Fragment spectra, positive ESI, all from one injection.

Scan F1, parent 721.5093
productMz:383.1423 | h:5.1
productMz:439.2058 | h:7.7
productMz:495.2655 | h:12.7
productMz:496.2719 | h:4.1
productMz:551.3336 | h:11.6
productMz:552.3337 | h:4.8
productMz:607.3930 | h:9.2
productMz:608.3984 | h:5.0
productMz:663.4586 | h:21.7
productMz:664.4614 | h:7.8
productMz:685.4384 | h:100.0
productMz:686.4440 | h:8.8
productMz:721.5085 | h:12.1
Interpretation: Ion formula probably C44H70N2O4P+. Another ion of the same compound would help confirm this. Some main peaks are unassigned, so the spectrum may be mixed. Retention 10.3 min.

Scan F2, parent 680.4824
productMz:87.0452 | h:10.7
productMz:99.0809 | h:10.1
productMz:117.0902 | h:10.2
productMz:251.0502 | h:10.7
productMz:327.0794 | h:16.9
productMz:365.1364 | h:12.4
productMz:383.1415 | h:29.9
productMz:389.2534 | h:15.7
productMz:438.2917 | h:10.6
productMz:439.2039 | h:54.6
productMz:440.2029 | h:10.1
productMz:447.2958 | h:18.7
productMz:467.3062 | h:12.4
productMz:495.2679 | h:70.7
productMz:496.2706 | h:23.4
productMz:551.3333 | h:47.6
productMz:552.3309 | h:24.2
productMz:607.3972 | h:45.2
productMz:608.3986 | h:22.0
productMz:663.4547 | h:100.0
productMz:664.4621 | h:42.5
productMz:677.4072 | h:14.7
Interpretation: Neutral losses: NH3 to 663.4547. Tentatively Tris(2,4-di-tert-butylphenyl)phosphate, CC(C)(C)c1ccc(OP(=O)(Oc2ccc(C(C)(C)C)cc2C(C)(C)C)Oc2ccc(C(C)(C)C)cc2C(C)(C)C)c(C(C)(C)C)c1 (C42H63O4P, [M+NH4]+). A better scan would help confirm this. Retention 10.3 min.
Ranked candidates for C42H63O4P [M+NH4]+: 56% Tris(2,4-di-tert-butylphenyl)phosphate, CC(C)(C)c1ccc(OP(=O)(Oc2ccc(C(C)(C)C)cc2C(C)(C)C)Oc2ccc(C(C)(C)C)cc2C(C)(C)C)c(C(C)(C)C)c1 | 44% none of these

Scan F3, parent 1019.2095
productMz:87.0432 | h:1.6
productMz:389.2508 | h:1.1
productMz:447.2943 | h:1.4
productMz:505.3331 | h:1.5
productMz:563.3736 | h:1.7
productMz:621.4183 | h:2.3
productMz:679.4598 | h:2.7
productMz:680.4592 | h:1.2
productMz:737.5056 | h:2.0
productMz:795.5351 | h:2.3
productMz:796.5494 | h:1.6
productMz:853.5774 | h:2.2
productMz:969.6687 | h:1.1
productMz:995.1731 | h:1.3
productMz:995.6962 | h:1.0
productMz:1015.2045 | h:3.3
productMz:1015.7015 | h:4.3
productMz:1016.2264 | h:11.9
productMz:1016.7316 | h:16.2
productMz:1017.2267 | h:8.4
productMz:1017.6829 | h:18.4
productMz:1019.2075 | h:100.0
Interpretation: Small ions: 87.0432 C4H7O2+. Retention 10.3 min.

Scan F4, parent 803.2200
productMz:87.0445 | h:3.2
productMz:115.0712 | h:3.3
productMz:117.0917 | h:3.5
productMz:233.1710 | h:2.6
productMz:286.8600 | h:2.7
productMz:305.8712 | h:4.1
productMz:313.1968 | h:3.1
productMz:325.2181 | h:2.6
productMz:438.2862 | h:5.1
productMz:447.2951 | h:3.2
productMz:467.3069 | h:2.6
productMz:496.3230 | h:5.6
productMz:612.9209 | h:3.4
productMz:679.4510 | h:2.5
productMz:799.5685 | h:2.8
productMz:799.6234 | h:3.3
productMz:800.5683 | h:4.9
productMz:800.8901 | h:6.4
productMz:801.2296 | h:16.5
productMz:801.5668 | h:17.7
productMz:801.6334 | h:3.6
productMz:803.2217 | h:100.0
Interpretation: Small ions: 117.0917 C6H13O2+, 87.0445 C4H7O2+. Retention 10.3 min.

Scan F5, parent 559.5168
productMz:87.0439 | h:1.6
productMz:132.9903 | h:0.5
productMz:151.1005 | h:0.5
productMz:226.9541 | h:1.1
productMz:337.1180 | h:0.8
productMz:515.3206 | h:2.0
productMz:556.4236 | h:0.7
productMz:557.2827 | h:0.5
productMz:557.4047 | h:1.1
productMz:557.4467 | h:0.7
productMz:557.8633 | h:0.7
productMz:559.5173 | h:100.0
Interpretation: Ion formula probably C34H68N2NaO2+. Another ion of the same compound would help confirm this. Retention 10.4 min.

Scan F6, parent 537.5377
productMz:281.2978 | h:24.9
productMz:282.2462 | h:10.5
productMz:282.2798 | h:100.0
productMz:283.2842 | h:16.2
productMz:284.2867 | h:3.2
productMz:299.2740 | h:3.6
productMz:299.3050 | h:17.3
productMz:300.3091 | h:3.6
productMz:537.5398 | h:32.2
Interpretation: [M+H]+ of C34H68N2O2; a weak lead is N-[2-(hexadecanoylamino)ethyl]hexadecanamide, CCCCCCCCCCCCCCCC(=O)NCCNC(=O)CCCCCCCCCCCCCCC or something close to it. A better scan would help confirm this. Retention 10.4 min.
Ranked candidates for C34H68N2O2 [M+H]+: 68% N-[2-(hexadecanoylamino)ethyl]hexadecanamide, CCCCCCCCCCCCCCCC(=O)NCCNC(=O)CCCCCCCCCCCCCCC | 32% none of these

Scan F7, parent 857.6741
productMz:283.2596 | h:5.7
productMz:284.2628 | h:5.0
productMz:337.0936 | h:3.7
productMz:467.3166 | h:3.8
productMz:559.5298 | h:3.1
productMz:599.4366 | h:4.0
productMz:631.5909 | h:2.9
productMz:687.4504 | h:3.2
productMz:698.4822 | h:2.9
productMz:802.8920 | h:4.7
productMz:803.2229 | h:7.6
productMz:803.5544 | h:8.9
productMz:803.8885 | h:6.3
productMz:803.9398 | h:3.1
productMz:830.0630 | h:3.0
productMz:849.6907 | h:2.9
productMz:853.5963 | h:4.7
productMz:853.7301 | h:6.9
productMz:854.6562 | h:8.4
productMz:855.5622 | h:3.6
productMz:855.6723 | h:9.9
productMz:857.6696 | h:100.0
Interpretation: Ion formula probably C48H94N2O8P+. Retention 10.4 min.

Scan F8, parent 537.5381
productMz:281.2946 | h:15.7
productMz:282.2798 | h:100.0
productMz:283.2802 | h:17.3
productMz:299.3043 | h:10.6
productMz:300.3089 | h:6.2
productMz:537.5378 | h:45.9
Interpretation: Fragments: 299.3043 C18H39N2O+, 282.2798 C18H36NO+, 281.2946 C18H37N2+. [M+H]+ of C34H68N2O2; a weak lead is N-[2-(hexadecanoylamino)ethyl]hexadecanamide, CCCCCCCCCCCCCCCC(=O)NCCNC(=O)CCCCCCCCCCCCCCC or something close to it. Retention 10.4 min.
Ranked candidates for C34H68N2O2 [M+H]+: 68% N-[2-(hexadecanoylamino)ethyl]hexadecanamide, CCCCCCCCCCCCCCCC(=O)NCCNC(=O)CCCCCCCCCCCCCCC | 32% none of these

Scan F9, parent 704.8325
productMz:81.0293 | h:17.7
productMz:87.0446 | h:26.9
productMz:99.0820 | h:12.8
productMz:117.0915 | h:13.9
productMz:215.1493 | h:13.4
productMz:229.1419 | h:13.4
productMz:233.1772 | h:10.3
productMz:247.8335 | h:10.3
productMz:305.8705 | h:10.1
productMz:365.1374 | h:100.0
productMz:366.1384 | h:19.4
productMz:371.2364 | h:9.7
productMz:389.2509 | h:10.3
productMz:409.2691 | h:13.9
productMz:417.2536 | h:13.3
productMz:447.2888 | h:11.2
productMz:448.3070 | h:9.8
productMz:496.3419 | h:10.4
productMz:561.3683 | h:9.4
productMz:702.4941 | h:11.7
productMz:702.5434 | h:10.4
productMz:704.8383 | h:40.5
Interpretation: Small ions: 117.0915 C6H13O2+, 87.0446 C4H7O2+. Retention 10.4 min.

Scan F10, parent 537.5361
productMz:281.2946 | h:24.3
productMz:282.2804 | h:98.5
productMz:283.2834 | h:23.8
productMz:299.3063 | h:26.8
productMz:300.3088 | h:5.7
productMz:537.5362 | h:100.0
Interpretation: Fragment formulas: 299.3063 C18H39N2O+, 282.2804 C18H36NO+, 281.2946 C18H37N2+. [M+H]+ of C34H68N2O2; a weak lead is N-[2-(hexadecanoylamino)ethyl]hexadecanamide, CCCCCCCCCCCCCCCC(=O)NCCNC(=O)CCCCCCCCCCCCCCC or something close to it. Retention 10.5 min.
Ranked candidates for C34H68N2O2 [M+H]+: 68% N-[2-(hexadecanoylamino)ethyl]hexadecanamide, CCCCCCCCCCCCCCCC(=O)NCCNC(=O)CCCCCCCCCCCCCCC | 32% none of these

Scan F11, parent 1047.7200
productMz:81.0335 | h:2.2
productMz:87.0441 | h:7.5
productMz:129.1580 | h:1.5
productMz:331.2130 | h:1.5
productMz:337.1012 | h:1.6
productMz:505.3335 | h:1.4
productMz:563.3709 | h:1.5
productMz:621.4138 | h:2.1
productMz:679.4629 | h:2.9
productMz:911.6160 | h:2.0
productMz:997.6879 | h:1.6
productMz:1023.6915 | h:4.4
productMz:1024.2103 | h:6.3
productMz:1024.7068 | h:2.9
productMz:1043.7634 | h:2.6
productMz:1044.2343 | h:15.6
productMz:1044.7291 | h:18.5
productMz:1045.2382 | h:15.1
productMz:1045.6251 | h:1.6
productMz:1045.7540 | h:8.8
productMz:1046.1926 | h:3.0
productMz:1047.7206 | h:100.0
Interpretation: Small ions: 87.0441 C4H7O2+, 81.0335 C5H5O+. Retention 10.5 min.

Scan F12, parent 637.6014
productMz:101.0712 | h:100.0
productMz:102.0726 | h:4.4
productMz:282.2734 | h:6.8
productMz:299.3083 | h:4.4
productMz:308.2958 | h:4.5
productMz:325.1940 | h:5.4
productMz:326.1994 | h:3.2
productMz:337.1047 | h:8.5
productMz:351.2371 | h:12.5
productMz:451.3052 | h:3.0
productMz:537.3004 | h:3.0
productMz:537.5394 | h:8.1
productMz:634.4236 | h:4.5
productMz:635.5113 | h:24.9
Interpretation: Likely inorganic or metal-containing ion. A better scan would help confirm this. Retention 10.5 min.

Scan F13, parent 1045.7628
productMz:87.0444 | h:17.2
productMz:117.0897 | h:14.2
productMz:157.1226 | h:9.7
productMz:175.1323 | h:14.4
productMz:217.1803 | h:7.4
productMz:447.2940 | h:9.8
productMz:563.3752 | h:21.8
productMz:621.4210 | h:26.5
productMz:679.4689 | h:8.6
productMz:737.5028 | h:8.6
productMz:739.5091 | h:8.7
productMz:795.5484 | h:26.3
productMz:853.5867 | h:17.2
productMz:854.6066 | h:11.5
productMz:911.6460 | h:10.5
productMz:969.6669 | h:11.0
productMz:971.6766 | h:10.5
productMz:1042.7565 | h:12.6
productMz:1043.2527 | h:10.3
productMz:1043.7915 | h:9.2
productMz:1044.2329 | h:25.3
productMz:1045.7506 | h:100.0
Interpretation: Small ions: 157.1226 C9H17O2+, 87.0444 C4H7O2+. Retention 10.5 min.

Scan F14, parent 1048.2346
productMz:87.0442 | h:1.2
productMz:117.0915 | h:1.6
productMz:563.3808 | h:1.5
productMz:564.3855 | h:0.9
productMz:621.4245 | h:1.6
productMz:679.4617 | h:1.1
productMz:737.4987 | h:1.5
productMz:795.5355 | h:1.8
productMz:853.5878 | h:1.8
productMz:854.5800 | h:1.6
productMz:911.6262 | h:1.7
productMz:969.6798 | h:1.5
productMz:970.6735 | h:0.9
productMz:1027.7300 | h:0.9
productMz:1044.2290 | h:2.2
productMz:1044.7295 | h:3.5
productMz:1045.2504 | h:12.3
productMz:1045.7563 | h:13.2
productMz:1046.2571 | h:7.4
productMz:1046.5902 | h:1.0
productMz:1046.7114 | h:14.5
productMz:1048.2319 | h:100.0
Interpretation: Small ions: 117.0915 C6H13O2+, 87.0442 C4H7O2+. Retention 10.6 min.

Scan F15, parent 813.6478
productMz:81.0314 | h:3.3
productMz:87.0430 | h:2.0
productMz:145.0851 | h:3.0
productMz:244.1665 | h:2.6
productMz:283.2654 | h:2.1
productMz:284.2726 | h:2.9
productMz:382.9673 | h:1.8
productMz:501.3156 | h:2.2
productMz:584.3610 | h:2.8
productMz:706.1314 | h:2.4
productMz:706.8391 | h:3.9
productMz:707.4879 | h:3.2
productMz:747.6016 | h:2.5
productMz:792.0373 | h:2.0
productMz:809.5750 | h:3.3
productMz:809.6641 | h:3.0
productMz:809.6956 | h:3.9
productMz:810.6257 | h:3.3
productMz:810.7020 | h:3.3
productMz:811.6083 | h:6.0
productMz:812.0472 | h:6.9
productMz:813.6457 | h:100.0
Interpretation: Small ions: 87.0430 C4H7O2+. Retention 10.6 min.

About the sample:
Sample origin: Homo sapiens
MS platform: maXis
Sample: material: feces
Dataset: Danone fermentation study
Accession: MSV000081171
